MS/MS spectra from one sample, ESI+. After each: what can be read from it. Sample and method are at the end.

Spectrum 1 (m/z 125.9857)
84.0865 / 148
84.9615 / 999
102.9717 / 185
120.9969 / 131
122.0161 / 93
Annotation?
Likely inorganic or metal-containing ion. Estimated probability 0.80. Retention time: 136 s.

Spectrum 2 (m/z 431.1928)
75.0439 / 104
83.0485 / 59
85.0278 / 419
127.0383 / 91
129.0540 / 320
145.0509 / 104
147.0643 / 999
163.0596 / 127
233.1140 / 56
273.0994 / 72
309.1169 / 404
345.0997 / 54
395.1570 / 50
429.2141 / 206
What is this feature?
[M+H]+ of C20H30O10; a weak lead is 2-Phenylethyl D-rutinoside, CC1OC(OCC2OC(OCCc3ccccc3)C(O)C(O)C2O)C(O)C(O)C1O or something close to it. Class: Organooxygen compounds. Estimated probability 0.69. Retention time: 137 s.
Candidates for C20H30O10 [M+H]+, with the chance of each: 2-Phenylethyl D-rutinoside, CC1OC(OCC2OC(OCCc3ccccc3)C(O)C(O)C2O)C(O)C(O)C1O 18% | none of these 82%
Fragment ions: 309.1169 C12H21O9+ | 163.0596 C6H11O5+ | 147.0643 C6H11O4+ | 145.0509 C6H9O4+ | 129.0540 C6H9O3+ | 127.0383 C6H7O3+ | 85.0278 C4H5O2+ | 83.0485 C5H7O+ | 75.0439 C3H7O2+

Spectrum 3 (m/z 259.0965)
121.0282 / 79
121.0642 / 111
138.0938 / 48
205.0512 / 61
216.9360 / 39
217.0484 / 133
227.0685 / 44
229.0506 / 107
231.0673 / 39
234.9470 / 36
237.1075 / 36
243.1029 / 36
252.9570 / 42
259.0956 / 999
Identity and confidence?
The ion is C15H15O4+. Retention time: 138 s.

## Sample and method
Organism or sample type: Citrus sinensis
MS platform: maXis 4G
Preparation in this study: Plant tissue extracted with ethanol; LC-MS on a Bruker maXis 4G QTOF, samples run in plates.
Health: Survivor
Genotype: rootstock: Sour Orange
Material: Roots
Strain: Parson Brown
Hlb disease rating: 1.5
Study: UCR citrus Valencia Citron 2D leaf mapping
